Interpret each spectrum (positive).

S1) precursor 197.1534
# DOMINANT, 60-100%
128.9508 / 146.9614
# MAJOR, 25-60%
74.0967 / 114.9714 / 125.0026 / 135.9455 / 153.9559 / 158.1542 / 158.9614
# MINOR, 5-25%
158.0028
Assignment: Tentative composition C12H21O2+. The call may need more than this one scan. Some main peaks are unassigned, so the spectrum may be mixed. Elutes at 5.4 min.

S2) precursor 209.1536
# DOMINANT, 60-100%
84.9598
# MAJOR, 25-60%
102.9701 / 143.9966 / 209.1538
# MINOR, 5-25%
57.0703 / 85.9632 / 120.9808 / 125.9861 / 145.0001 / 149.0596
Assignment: Tentative composition C13H21O2+. The call may need more than this one scan. Some main peaks are unassigned, so the spectrum may be mixed. Elutes at 5.4 min.

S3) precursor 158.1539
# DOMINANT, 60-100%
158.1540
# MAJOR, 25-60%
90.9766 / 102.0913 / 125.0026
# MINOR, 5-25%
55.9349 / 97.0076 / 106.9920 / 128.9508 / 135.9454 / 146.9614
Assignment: Likely formula C9H19NO ([M+H]+, ion C9H20NO+). Elutes at 5.3 min.

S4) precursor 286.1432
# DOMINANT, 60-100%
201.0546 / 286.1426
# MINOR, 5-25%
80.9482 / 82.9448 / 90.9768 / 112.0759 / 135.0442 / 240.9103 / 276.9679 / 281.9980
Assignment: Ion formula C17H20NO3+; adduct and structure open. A better scan would help confirm this. Confidence 0.98. Elutes at 5.3 min.
Peaks:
m/z 112.0759 C6H10NO+
m/z 135.0442 C8H7O2+
m/z 201.0546 C12H9O3+ loss of C5H11N
m/z 286.1426 precursor

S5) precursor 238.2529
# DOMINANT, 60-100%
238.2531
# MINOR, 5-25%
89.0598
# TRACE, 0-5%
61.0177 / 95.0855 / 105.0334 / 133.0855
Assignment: Tentative composition C16H32N+. A better scan would help confirm this. Elutes at 5.3 min.

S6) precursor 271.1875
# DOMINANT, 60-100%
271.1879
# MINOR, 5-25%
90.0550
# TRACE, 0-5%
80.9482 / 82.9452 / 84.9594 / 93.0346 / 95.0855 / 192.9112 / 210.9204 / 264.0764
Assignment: Tentative composition C13H28NaO4+. Another ion of the same compound would help confirm this. Elutes at 4.6 min.

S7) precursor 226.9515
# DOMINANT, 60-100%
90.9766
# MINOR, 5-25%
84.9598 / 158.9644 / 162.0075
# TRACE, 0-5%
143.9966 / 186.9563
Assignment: Likely inorganic or metal-containing ion. Confidence 0.80. Elutes at 4.8 min.

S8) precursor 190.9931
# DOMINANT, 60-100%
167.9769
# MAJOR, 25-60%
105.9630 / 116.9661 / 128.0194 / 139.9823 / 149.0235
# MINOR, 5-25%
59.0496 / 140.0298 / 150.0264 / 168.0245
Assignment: Likely inorganic or metal-containing ion. Confidence 0.80. Elutes at 5.3 min.

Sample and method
MS platform: Q Exactive
Study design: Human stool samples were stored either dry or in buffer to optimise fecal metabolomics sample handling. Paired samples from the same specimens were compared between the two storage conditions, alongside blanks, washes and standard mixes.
Method: C18 RP UHPLC positive, Q Exactive
Run type: blank
Title: Neurogerm Core buffer-stored samples.
